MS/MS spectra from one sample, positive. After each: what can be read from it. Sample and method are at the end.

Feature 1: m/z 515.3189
112.1163,293
116.0736,50
129.0680,24
146.0995,291
147.1059,25
175.1138,24
188.0705,22
229.1547,87 = C11H21N2O3+
259.1436,23
259.1796,999 = C16H23N2O+
260.1858,171
287.1754,267 = C17H23N2O2+
288.1755,41
513.3135,23
Result: Ion C28H43N4O5+, likely [M+H]+ of C28H42N4O5; structure open. Class: Carboxylic acids and derivatives. It comes off at 5.1 min.

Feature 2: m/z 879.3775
177.0554,999 = C10H9O3+
178.0595,78
248.1300,93 = C14H18NO3+
323.0877,261
341.1071,70
411.1910,151
437.1618,63
439.1825,551
440.1855,104
587.2421,158
588.2358,63
615.2325,649
616.2335,237
879.3855,75 = C48H55N4O12+ precursor
Result: Ion C48H55N4O12+, likely [M+H]+ of C48H54N4O12; structure open. It comes off at 4.6 min.

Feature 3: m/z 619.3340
120.0831,298
136.0760,220 = C8H10NO+
206.1176,994 = C12H16NO2+
244.1281,367 = C10H18N3O4+
250.1087,407 = C13H16NO4+
277.1920,999 = C16H25N2O2+
363.1908,210
454.2723,551 = C26H36N3O4+
455.2668,252
472.2745,460 = C30H36N2O3+•
473.2837,224
477.9810,266
540.0035,649
558.0132,226
Result: Ion formula probably C31H47N4O9+. This scan alone may not settle the call. It comes off at 4.4 min.

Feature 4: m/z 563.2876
116.0761,472
120.0829,214
160.0772,149 = C10H10NO+
181.1378,465
209.1286,230 = C11H17N2O2+
225.1588,999 = C12H21N2O2+
229.1360,187 = C11H21N2OS+
253.1558,699 = C13H21N2O3+
263.1397,692 = C14H19N2O3+
273.1597,257 = C16H21N2O2+
400.2213,173 = C22H30N3O4+
560.2613,182
561.2595,146
561.2974,178
Result: Ion formula probably C28H43N4O6S+. It comes off at 4.6 min.

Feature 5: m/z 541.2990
116.0723,137
120.0827,95
138.0934,525
159.1177,80 = C12H15+
207.1488,107 = C12H19N2O+
233.1667,52 = C14H21N2O+
235.1464,169
251.1748,999 = C14H23N2O2+
252.1765,143
263.1389,128 = C14H19N2O3+
279.1696,393 = C15H23N2O3+
280.1787,61
398.2482,58 = C28H32NO+
426.2357,95
Result: Ion C29H41N4O6+, likely [M+H]+ of C29H40N4O6; structure open. It comes off at 5.1 min.

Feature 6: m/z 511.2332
120.0827,93
147.1220,113
149.0983,235
151.0732,65 = C7H12NaO2+
203.1092,64 = C10H19O2S+
235.0836,63
261.1060,76
299.1484,70
319.2350,65
351.1727,74
413.2656,999 = C24H38NaO4+ (H2O4S lost)
414.2668,246
429.2540,90
508.3361,85
Result: Ion C24H40NaO8S+, likely [M+Na]+ of C24H40O8S; structure open. This scan alone may not settle the call. It comes off at 4.9 min.

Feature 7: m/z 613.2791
148.0045,139
209.1366,168 = C13H21S+
227.1369,210
319.2391,133 = C19H31N2O2+
337.2591,215
338.2507,223
460.2497,154 = C23H40O7S+•
462.2662,999
463.2780,174
464.2765,165
478.2602,154
480.2781,201 = C22H42NO10+
518.2631,126 = C25H44NO6S2+ (CH5NO4 lost)
536.2667,183 = C25H44O10S+•
Result: Tentatively 3-Sulfocholyltaurine, CC(CCC(=O)NCCS(=O)(=O)O)C1CCC2C3C(O)CC4CC(OS(=O)(=O)O)CCC4(C)C3CC(O)C12C or a related isomer (C26H45NO10S2, [M+NH4]+). Class: Steroids and steroid derivatives. This scan alone may not settle the call. It comes off at 5.3 min.
Chance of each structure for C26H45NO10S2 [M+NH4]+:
3-Sulfocholyltaurine, CC(CCC(=O)NCCS(=O)(=O)O)C1CCC2C3C(O)CC4CC(OS(=O)(=O)O)CCC4(C)C3CC(O)C12C: 0.25
CC(CCC(=O)NCCS(=O)(=O)O)C1CCC2C3C(OS(=O)(=O)O)CC4CC(O)CCC4(C)C3CC(O)C12C: 0.12
CC(CCC(=O)NCCS(=O)(=O)O)C1CCC2C3C(O)CC4CC(O)CCC4(C)C3CC(OS(=O)(=O)O)C12C (in silico): 0.03
something else: 0.60

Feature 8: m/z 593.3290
206.1177,393 = C12H16NO2+
207.1209,78
277.1906,150 = C16H25N2O2+
343.1632,475
344.1707,999 = C14H24N4O6+•
345.1768,759 = C14H25N4O6+
346.1826,149
424.2598,178 = C25H34N3O3+
425.2553,116 = C24H33N4O3+
442.2662,111
468.2467,908 = C26H34N3O5+
469.2505,290
470.2610,361
593.3316,556 = C33H45N4O6+ precursor
Result: Ion C33H45N4O6+, likely [M+H]+ of C33H44N4O6; structure open. Class: Tetrapyrroles and derivatives. It comes off at 4.4 min.
Chance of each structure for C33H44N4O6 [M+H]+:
CCC1=C(C)C(=O)NC1CC1=NC(=Cc2[nH]c(CC3NC(=O)C(CC)C3C)c(C)c2CCC(=O)O)C(CCC(=O)O)=C1C (in silico): 0.12
CCC=C(C)C(Cc1[nH]c(C=C2N=C(CC3NC(=O)C(C)=C3CC)C(C)=C2CCC(=O)O)c(CCC(=O)O)c1C)NC=O: 0.04
something else: 0.84

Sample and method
Source: Mus musculus
MS platform: maXis 4G
Sample: time: time point 1; extract: methanol-water (7:3); treatment: taurocholic acid gavage; material: feces
Dataset: Bile acids gavage experiment
